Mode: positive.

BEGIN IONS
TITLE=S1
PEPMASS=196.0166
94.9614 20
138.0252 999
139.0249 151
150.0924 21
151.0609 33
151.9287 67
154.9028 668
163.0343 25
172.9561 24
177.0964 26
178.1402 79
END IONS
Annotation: Reads as inorganic or metal-containing ion. This scan alone may not settle the call. Retention time: 31.6 min. Energy setting: 35.

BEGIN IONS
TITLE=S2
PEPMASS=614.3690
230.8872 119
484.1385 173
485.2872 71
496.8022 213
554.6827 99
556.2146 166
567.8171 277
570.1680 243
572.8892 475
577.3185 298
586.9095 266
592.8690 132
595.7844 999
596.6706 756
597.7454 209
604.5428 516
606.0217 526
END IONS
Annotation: Best ion formula, uncertain: C36H48N5O4+. Some main peaks are unassigned, so the spectrum may be mixed. The spectrum may be mixed. Retention time: 31.6 min. Energy setting: 35.

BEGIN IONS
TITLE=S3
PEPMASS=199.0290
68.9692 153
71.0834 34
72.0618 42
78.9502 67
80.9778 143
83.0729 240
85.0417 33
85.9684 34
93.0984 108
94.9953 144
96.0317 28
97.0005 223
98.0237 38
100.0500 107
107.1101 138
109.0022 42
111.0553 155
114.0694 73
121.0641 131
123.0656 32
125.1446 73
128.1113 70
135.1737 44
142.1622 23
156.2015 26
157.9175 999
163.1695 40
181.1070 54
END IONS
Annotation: Small ions: 111.0553 C5H7N2O+, 100.0500 C3H6N3O+. Retention time: 32.3 min. Energy setting: 35.

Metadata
Instrument: LTQ-FT (Thermo Fisher Scientific)
Sample: blank injection
Title: LC-MS analysis of parsley
